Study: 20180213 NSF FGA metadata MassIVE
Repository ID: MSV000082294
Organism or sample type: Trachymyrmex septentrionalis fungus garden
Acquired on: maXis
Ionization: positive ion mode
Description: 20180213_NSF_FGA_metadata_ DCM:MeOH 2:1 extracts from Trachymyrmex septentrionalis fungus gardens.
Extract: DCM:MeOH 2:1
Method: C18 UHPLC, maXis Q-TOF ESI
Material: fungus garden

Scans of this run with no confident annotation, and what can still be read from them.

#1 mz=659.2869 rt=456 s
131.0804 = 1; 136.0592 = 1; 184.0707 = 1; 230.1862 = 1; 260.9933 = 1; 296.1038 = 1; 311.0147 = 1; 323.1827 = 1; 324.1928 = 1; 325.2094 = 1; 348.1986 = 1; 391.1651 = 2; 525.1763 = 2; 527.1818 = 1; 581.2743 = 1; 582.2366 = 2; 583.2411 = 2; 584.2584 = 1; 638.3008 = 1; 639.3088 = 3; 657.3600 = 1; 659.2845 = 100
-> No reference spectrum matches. Formula: undetermined. Neutral losses: C2H5NO2 to 584.2584. Low-mass fragments fit 131.0804 C5H11N2O2+.

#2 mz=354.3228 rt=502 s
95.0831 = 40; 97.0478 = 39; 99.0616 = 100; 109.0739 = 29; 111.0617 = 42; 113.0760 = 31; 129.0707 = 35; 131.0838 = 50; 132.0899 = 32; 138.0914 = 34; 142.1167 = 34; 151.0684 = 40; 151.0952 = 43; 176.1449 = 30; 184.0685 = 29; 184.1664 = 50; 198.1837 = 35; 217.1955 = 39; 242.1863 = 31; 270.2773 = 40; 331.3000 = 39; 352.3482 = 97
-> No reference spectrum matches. Formula: undetermined. Low-mass fragments fit 129.0707 C10H9+.

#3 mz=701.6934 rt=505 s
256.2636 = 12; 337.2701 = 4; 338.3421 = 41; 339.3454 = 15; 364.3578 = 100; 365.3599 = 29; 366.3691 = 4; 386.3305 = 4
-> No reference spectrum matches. Formula candidates: C46H89N2O2+ (score 0.22, explains 48%).

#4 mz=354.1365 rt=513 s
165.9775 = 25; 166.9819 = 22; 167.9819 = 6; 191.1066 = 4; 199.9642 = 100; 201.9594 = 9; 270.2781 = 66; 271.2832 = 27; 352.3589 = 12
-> Fragment formulas: 199.9642 C7H6NS3+, 165.9775 C7H4NS2+. Ion formula probably C18H28NS3+. Some main peaks are unassigned, so the spectrum may be mixed.

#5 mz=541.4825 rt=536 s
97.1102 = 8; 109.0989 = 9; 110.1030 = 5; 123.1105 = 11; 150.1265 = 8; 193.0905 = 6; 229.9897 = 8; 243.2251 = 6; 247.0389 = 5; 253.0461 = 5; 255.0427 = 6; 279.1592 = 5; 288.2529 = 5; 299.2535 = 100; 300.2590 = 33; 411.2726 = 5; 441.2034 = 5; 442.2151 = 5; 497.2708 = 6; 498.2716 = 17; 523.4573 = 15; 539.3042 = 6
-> Composition C33H65O5+; not identified further. Some main peaks are unassigned, so the spectrum may be mixed.

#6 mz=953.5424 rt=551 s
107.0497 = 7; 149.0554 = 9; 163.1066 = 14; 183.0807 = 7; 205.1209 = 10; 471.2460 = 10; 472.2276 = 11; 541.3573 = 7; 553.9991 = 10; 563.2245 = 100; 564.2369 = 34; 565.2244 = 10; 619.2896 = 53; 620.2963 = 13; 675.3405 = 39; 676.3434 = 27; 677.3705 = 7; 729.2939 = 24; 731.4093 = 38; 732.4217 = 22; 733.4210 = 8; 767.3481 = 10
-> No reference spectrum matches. Formula: undetermined. Low-mass fragments fit 163.1066 C6H15N2O3+, 107.0497 C7H7O+.

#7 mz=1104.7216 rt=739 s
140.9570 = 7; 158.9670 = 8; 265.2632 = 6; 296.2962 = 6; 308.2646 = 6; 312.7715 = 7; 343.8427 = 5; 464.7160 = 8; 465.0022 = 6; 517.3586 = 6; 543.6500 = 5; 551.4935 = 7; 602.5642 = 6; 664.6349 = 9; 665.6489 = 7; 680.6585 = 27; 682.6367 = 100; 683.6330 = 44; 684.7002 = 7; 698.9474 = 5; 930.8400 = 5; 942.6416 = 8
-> Ion formula probably C54H107NO19P+. A better scan would help confirm this. Confidence 0.72.
Possible structures for C54H106NO19P [M+H]+ (probability): MIPC-D (C24), CCCCCCCCCCCCCCCCCCCCCC(O)C(O)C(=O)NC(COP(=O)(O)OC1C(O)C(O)C(O)C(O)C1OC1OC(CO)C(O)C(O)C1O)C(O)C(O)CCCCCCCCCCCCCC 24%; not listed 76%
